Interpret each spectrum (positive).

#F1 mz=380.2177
84.0450, 10 C4H6NO+
84.0813, 7 C5H10N+
86.0970, 43 C5H12N+
101.0714, 21 C4H9N2O+
102.0554, 4 C4H8NO2+
116.0709, 6 C5H10NO2+
120.0810, 32
129.1023, 7 C6H13N2O+
136.0757, 7 C8H10NO+
142.1227, 5 C8H16NO+
143.1179, 8 C7H15N2O+
166.0862, 5 C9H12NO2+
173.0921, 5 C7H13N2O3+
180.1019, 9 C10H14NO2+
187.1441, 100 C9H19N2O2+
215.1390, 20 C10H19N2O3+
221.1284, 32 C12H17N2O2+
249.1231, 5 C13H17N2O3+
Assignment: Likely formula C19H29N3O5 ([M+H]+, ion C19H30N3O5+). Likely class: Polypeptides. Elutes at 4.4 min.
Candidates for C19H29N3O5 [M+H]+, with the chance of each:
- Thr-Phe-Ile, CCC(C)C(NC(=O)C(Cc1ccccc1)NC(=O)C(N)C(C)O)C(=O)O, p=0.16
- Thr-Phe-Leu, CC(C)CC(NC(=O)C(Cc1ccccc1)NC(=O)C(N)C(C)O)C(=O)O, p=0.05
- none of these, p=0.79

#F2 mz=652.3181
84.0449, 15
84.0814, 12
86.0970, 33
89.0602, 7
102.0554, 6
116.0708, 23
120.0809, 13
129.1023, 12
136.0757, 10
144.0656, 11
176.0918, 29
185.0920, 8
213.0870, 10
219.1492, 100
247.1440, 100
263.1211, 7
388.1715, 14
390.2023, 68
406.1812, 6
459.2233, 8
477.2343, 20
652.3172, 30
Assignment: Small ions: 144.0656 C6H10NO3+, 136.0757 C8H10NO+, 129.1023 C6H13N2O+, 116.0708 C5H10NO2+, 102.0554 C4H8NO2+, 89.0602 C4H9O2+, 86.0970 C5H12N+, 84.0814 C5H10N+, 84.0449 C4H6NO+. Elutes at 4.6 min.

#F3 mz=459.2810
84.0450, 22 C4H6NO+
84.0814, 21 C5H10N+
86.0970, 100 C5H12N+
89.0602, 22 C4H9O2+
98.0605, 8 C5H8NO+
102.0554, 11 C4H8NO2+
110.0716, 9 C5H8N3+
116.0709, 37 C5H10NO2+
120.0809, 10
129.1023, 22 C6H13N2O+
133.0860, 14 C6H13O3+
136.0758, 8 C8H10NO+
144.0656, 14 C6H10NO3+
161.0920, 7 C6H13N2O3+
176.0918, 23 C7H14NO4+
185.1648, 30 C10H21N2O+
199.1805, 10 C11H23N2O+
213.1597, 17 C11H21N2O2+
215.1027, 17 C9H15N2O4+
229.1183, 30 C10H17N2O4+
229.1534, 8
247.1291, 20 C10H19N2O5+
Assignment: Tentative composition C21H39N4O7+. Elutes at 4.1 min.

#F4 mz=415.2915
84.0450, 12 C4H6NO+
84.0814, 14 C5H10N+
86.0970, 100 C5H12N+
102.0554, 4 C4H8NO2+
110.0716, 16 C5H8N3+
116.0709, 11 C5H10NO2+
120.0810, 14
129.1024, 13 C6H13N2O+
132.1020, 9 C6H14NO2+
143.1179, 14 C7H15N2O+
157.1336, 4 C8H17N2O+
171.1492, 12 C9H19N2O+
185.1649, 14 C10H21N2O+
189.1231, 6 C8H17N2O3+
197.1285, 6 C10H17N2O2+
199.1441, 10 C10H19N2O2+
199.1805, 4 C11H23N2O+
203.1390, 8 C9H19N2O3+
213.1597, 10 C11H21N2O2+
215.1389, 5 C10H19N2O3+
217.1546, 11 C10H21N2O3+
253.0932, 4
Assignment: Tentative composition C20H39N4O5+. Elutes at 4.3 min.

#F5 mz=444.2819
84.0450, 18 C4H6NO+
84.0814, 31 C5H10N+
86.0970, 100 C5H12N+
101.0714, 6 C4H9N2O+
102.0554, 8 C4H8NO2+
110.0716, 14 C5H8N3+
116.0709, 17 C5H10NO2+
120.0810, 23
129.1024, 34 C6H13N2O+
132.1020, 9 C6H14NO2+
136.0758, 16 C8H10NO+
143.1179, 24 C7H15N2O+
144.0656, 13 C6H10NO3+
157.1336, 19 C8H17N2O+
161.0921, 11 C6H13N2O3+
171.1126, 14 C8H15N2O2+
185.1285, 12 C9H17N2O2+
186.1237, 12 C8H16N3O2+
214.1185, 6 C9H16N3O3+
215.1390, 9 C10H19N2O3+
228.1342, 16 C10H18N3O3+
242.1498, 8 C11H20N3O3+
Assignment: Tentative composition C20H38N5O6+. Elutes at 3.9 min.

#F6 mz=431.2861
84.0450, 10 C4H6NO+
84.0814, 10 C5H10N+
86.0970, 100 C5H12N+
101.0714, 7 C4H9N2O+
102.0554, 6 C4H8NO2+
104.0710, 5 C4H10NO2+
116.0709, 9 C5H10NO2+
120.0810, 9
127.0867, 7 C6H11N2O+
129.1024, 10 C6H13N2O+
143.1179, 8 C7H15N2O+
146.1176, 6 C7H16NO2+
155.0815, 15 C7H11N2O2+
164.0739, 5
173.1285, 6 C8H17N2O2+
187.1441, 48 C9H19N2O2+
201.1234, 8 C9H17N2O3+
215.1390, 32 C10H19N2O3+
217.1546, 22 C10H21N2O3+
Assignment: Tentative composition C20H39N4O6+. This ion alone may not settle the call. Elutes at 4.5 min.

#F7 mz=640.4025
84.0450, 7 C4H6NO+
84.0814, 8 C5H10N+
86.0970, 23 C5H12N+
110.0716, 5 C5H8N3+
116.0709, 6 C5H10NO2+
120.0809, 6
127.0867, 9 C6H11N2O+
129.1024, 11 C6H13N2O+
136.0758, 5 C8H10NO+
143.1179, 5 C7H15N2O+
155.0815, 100 C7H11N2O2+
171.1127, 7 C8H15N2O2+
175.1077, 8 C7H15N2O3+
185.1649, 8 C10H21N2O+
201.1233, 5 C9H17N2O3+
226.1204, 4
226.1548, 18 C11H20N3O2+
254.1498, 65 C12H20N3O3+
297.1917, 13
325.1871, 28
428.2504, 55 C19H34N5O6+
466.3025, 7 C23H40N5O5+
Assignment: Likely formula C30H53N7O8 ([M+H]+, ion C30H54N7O8+). Elutes at 4.4 min.

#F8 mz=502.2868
84.0450, 24 C4H6NO+
84.0814, 24 C5H10N+
86.0970, 100 C5H12N+
101.0714, 10 C4H9N2O+
102.0554, 18 C4H8NO2+
110.0717, 8 C5H8N3+
116.0709, 38 C5H10NO2+
120.0810, 16
129.1024, 33 C6H13N2O+
136.0758, 10 C8H10NO+
143.1179, 12 C7H15N2O+
146.1176, 15 C7H16NO2+
155.0815, 13 C7H11N2O2+
176.0918, 9 C7H14NO4+
183.1129, 9 C9H15N2O2+
187.1078, 8 C8H15N2O3+
199.1805, 9 C11H23N2O+
200.1394, 10 C9H18N3O2+
201.1234, 13 C9H17N2O3+
215.1390, 23 C10H19N2O3+
243.1339, 16 C11H19N2O4+
286.1392, 9 C12H20N3O5+
Assignment: Likely formula C22H39N5O8 ([M+H]+, ion C22H40N5O8+). This scan alone may not settle the call. Elutes at 4.4 min.

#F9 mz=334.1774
75.0559, 13 C2H7N2O+
84.0450, 5 C4H6NO+
84.0813, 7 C5H10N+
86.0970, 51 C5H12N+
104.0532, 47
110.0716, 7 C5H8N3+
116.0709, 8 C5H10NO2+
120.0810, 18
127.0867, 77 C6H11N2O+
129.1023, 6 C6H13N2O+
136.0757, 4 C8H10NO+
143.1179, 91 C7H15N2O+
147.0474, 38
155.0815, 38 C7H11N2O2+
164.0739, 100
171.1126, 9 C8H15N2O2+
175.0865, 20 C10H11N2O+
180.1018, 9 C10H14NO2+
235.1076, 32 C12H15N2O3+ (loss of C5H9NO)
277.1547, 10 C15H21N2O3+ (loss of C2H3NO)
334.1729, 6 precursor
Assignment: Tentative composition C17H24N3O4+. Elutes at 4.1 min.
Candidates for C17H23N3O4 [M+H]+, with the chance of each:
- COC(=O)C(Cc1ccccc1)NC(=O)C1CCCN1C(=O)CN (in silico), p=0.12
- none of these, p=0.88

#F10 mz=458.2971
84.0450, 19 C4H6NO+
84.0814, 38 C5H10N+
86.0970, 100 C5H12N+
102.0554, 9 C4H8NO2+
104.0710, 9 C4H10NO2+
110.0716, 13 C5H8N3+
116.0709, 15 C5H10NO2+
120.0809, 12
129.1024, 45 C6H13N2O+
136.0758, 10 C8H10NO+
143.1179, 18 C7H15N2O+
144.0656, 17 C6H10NO3+
157.1335, 25 C8H17N2O+
161.0921, 23 C6H13N2O3+
171.1128, 15 C8H15N2O2+
183.1128, 6 C9H15N2O2+
185.1285, 26 C9H17N2O2+
199.1805, 6 C11H23N2O+
215.1389, 6 C10H19N2O3+
228.1341, 8 C10H18N3O3+
274.1761, 8 C12H24N3O4+
284.1966, 7 C14H26N3O3+
Assignment: Tentative composition C21H40N5O6+. Elutes at 3.9 min.

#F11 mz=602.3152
84.0450, 12 C4H6NO+
84.0814, 21 C5H10N+
86.0970, 100 C5H12N+
87.0558, 8 C3H7N2O+
101.0714, 7 C4H9N2O+
102.0554, 10 C4H8NO2+
110.0716, 7 C5H8N3+
116.0709, 14 C5H10NO2+
129.1024, 22 C6H13N2O+
141.0659, 10 C6H9N2O2+
147.0764, 26 C5H11N2O3+
157.1336, 10 C8H17N2O+
159.0766, 11 C6H11N2O3+
172.0716, 9 C6H10N3O3+
187.0713, 10 C7H11N2O4+
215.1391, 10 C10H19N2O3+
227.1391, 10 C11H19N2O3+
243.1332, 7
272.1603, 19 C12H22N3O4+
343.1977, 17
358.1351, 7 C13H20N5O7+
471.2180, 8
Assignment: Tentative composition C25H44N7O10+. This scan alone may not settle the call. Elutes at 4.0 min.

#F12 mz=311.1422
104.0532, 18 C4H10NS+
120.0810, 100
147.0474, 18 C6H11O2S+
164.0739, 58 C6H14NO2S+
203.1179, 9 C12H15N2O+
311.1421, 5 precursor
Assignment: Likely COC(=O)C(CCSC)NC(=O)C(N)Cc1ccccc1 or a close isomer (C15H22N2O3S, [M+H]+). Likely class: Carboxylic acids and derivatives. Elutes at 4.5 min.
Candidates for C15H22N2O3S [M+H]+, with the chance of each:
- COC(=O)C(CCSC)NC(=O)C(N)Cc1ccccc1, p=0.74
- none of these, p=0.26

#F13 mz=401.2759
84.0450, 4 C4H6NO+
84.0814, 8 C5H10N+
86.0970, 100 C5H12N+
104.0710, 5 C4H10NO2+
116.0709, 5 C5H10NO2+
129.1024, 8 C6H13N2O+
130.0864, 6 C6H12NO2+
143.1179, 7 C7H15N2O+
146.1176, 10 C7H16NO2+
157.1335, 35 C8H17N2O+
171.1491, 10 C9H19N2O+
185.1285, 29 C9H17N2O2+
203.1391, 5 C9H19N2O3+
217.1546, 27 C10H21N2O3+
298.2122, 4 C15H28N3O3+
Assignment: Likely formula C19H36N4O5 ([M+H]+, ion C19H37N4O5+). Elutes at 4.6 min.

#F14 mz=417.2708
84.0450, 8 C4H6NO+
84.0814, 8 C5H10N+
86.0970, 100 C5H12N+
101.0714, 7 C4H9N2O+
102.0553, 4 C4H8NO2+
104.0710, 5 C4H10NO2+
110.0716, 4 C5H8N3+
116.0709, 6 C5H10NO2+
120.0810, 9
128.1071, 5 C7H14NO+
129.1024, 11 C6H13N2O+
143.1179, 9 C7H15N2O+
146.1176, 43 C7H16NO2+
157.1335, 7 C8H17N2O+
171.1128, 5 C8H15N2O2+
173.0944, 5
173.1285, 100 C8H17N2O2+
201.1234, 54 C9H17N2O3+
217.1546, 51 C10H21N2O3+
247.1653, 6 C11H23N2O4+
272.1602, 7 C12H22N3O4+
314.2069, 4 C15H28N3O4+
Assignment: Likely formula C19H36N4O6 ([M+H]+, ion C19H37N4O6+). Elutes at 4.5 min.

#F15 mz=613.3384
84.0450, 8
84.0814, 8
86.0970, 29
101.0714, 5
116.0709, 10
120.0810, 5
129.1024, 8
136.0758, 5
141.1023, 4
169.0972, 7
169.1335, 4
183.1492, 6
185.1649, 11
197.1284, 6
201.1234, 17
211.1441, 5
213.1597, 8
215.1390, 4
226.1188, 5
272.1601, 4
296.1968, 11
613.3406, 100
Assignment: Small ions: 169.1335 C9H17N2O+, 169.0972 C8H13N2O2+, 141.1023 C7H13N2O+, 136.0758 C8H10NO+, 129.1024 C6H13N2O+, 116.0709 C5H10NO2+, 101.0714 C4H9N2O+, 86.0970 C5H12N+, 84.0814 C5H10N+, 84.0450 C4H6NO+. Elutes at 4.6 min.

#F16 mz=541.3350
84.0450, 24 C4H6NO+
84.0814, 40 C5H10N+
86.0970, 100 C5H12N+
110.0717, 22 C5H8N3+
116.0709, 28 C5H10NO2+
120.0811, 20
129.1024, 45 C6H13N2O+
136.0758, 24 C8H10NO+
141.1023, 24 C7H13N2O+
155.0815, 65 C7H11N2O2+
169.0972, 36 C8H13N2O2+
169.1335, 14 C9H17N2O+
183.1493, 23 C10H19N2O+
211.1442, 18 C11H19N2O2+
226.1549, 19 C11H20N3O2+
254.1499, 37 C12H20N3O3+
268.1656, 22 C13H22N3O3+
272.1604, 16 C12H22N3O4+
325.1873, 19 C15H25N4O4+
339.2390, 23
367.2337, 16 C18H31N4O4+
541.3416, 27
Assignment: Tentative composition C25H45N6O7+. The call may need more than this one scan. Elutes at 4.1 min.

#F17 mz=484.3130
84.0449, 5 C4H6NO+
84.0813, 8 C5H10N+
86.0969, 37 C5H12N+
115.0868, 6 C5H11N2O+
116.0709, 6 C5H10NO2+
120.0809, 6
129.1023, 8 C6H13N2O+
136.0757, 5 C8H10NO+
143.0815, 6 C6H11N2O2+
143.1179, 5 C7H15N2O+
146.1175, 43 C7H16NO2+
169.1335, 100 C9H17N2O+
171.1126, 7 C8H15N2O2+
197.1284, 64 C10H17N2O2+
215.1389, 12 C10H19N2O3+
217.1546, 10 C10H21N2O3+
243.1702, 9 C12H23N2O3+
268.1654, 55 C13H22N3O3+
288.1916, 6 C13H26N3O4+
311.2075, 8 C15H27N4O3+
339.2026, 23 C16H27N4O4+
484.3142, 15 precursor
Assignment: Likely formula C23H41N5O6 ([M+H]+, ion C23H42N5O6+). Elutes at 4.6 min.

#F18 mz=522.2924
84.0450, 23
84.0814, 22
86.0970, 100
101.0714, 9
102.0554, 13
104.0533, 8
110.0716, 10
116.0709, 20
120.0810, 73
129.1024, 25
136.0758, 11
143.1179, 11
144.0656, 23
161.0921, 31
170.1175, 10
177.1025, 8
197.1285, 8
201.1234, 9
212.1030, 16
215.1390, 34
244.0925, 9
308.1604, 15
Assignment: Formula candidates: C25H40N5O7+ (100% of fragment height). Small ions: 170.1175 C9H16NO2+, 161.0921 C6H13N2O3+, 144.0656 C6H10NO3+, 143.1179 C7H15N2O+, 136.0758 C8H10NO+, 129.1024 C6H13N2O+, 116.0709 C5H10NO2+, 110.0716 C5H8N3+, 102.0554 C4H8NO2+, 101.0714 C4H9N2O+, 86.0970 C5H12N+, 84.0814 C5H10N+, 84.0450 C4H6NO+. Elutes at 4.5 min.

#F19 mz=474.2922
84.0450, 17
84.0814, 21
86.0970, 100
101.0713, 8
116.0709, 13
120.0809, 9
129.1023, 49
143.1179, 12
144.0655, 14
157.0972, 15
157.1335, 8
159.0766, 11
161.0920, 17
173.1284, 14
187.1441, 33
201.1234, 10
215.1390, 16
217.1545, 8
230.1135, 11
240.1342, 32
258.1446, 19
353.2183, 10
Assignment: Tentative composition C20H44NO11+. This scan alone may not settle the call. Elutes at 4.0 min.

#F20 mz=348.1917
84.0450, 6 C4H6NO+
84.0814, 8 C5H10N+
86.0970, 99 C5H12N+
104.0532, 40
110.0716, 6 C5H8N3+
116.0709, 9 C5H10NO2+
120.0810, 28
129.1023, 8 C6H13N2O+
130.0863, 6 C6H12NO2+
136.0758, 5 C8H10NO+
141.1022, 66 C7H13N2O+
147.0474, 36
157.1336, 78 C8H17N2O+
164.0739, 100
169.0972, 51 C8H13N2O2+
173.1285, 5 C8H17N2O2+
180.1019, 38 C10H14NO2+
185.1285, 16 C9H17N2O2+
251.1387, 16 C13H19N2O3+ (loss of C5H7NO)
277.1571, 6
Assignment: Likely formula C18H25N3O4 ([M+H]+, ion C18H26N3O4+). Likely class: Carboxylic acids and derivatives. Elutes at 4.3 min.
Candidates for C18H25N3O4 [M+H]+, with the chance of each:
- COC(=O)C(Cc1ccccc1)NC(=O)C(C)NC(=O)C1CCCN1 (in silico), p=0.19
- none of these, p=0.81

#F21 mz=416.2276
84.0449, 10 C4H6NO+
84.0813, 13 C5H10N+
86.0969, 64 C5H12N+
87.1002, 9
89.0602, 23 C4H9O2+
102.0553, 5 C4H8NO2+
104.1073, 5 C5H14NO+
109.0651, 13 C7H9O+
110.0715, 6
116.0708, 10 C5H10NO2+
117.0548, 74 C5H9O3+
120.0809, 9
129.1023, 16
132.1019, 6 C6H14NO2+
133.0859, 17 C6H13O3+
161.0807, 7 C7H13O4+
185.1648, 7
186.1682, 6
214.1631, 5
253.1069, 6 C13H17O5+
399.2222, 5
416.2276, 100 precursor
Assignment: Likely formula C20H33NO8 ([M+H]+, ion C20H34NO8+). This scan alone may not settle the call. Elutes at 4.2 min.

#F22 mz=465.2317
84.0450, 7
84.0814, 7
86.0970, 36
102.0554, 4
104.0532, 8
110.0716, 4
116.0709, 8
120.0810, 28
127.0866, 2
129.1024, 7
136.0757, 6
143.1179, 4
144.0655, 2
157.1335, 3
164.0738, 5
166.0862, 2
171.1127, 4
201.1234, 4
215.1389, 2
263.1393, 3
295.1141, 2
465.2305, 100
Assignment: Formula candidates: C26H33N4O2S+ (89% of fragment height). Small ions: 171.1127 C8H15N2O2+, 157.1335 C8H17N2O+, 144.0655 C6H10NO3+, 143.1179 C7H15N2O+, 136.0757 C8H10NO+, 129.1024 C6H13N2O+, 127.0866 C6H11N2O+, 116.0709 C5H10NO2+, 110.0716 C5H8N3+, 102.0554 C4H8NO2+, 86.0970 C5H12N+, 84.0814 C5H10N+, 84.0450 C4H6NO+. Elutes at 4.5 min.

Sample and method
Organism listed for the study: Lingulodinium
Mass spectrometer: Q Exactive
Sample: material: seawater dissolved organic matter (PPL extracted); setting: coastal pier, red tide bloom; method: positive mode
Dataset: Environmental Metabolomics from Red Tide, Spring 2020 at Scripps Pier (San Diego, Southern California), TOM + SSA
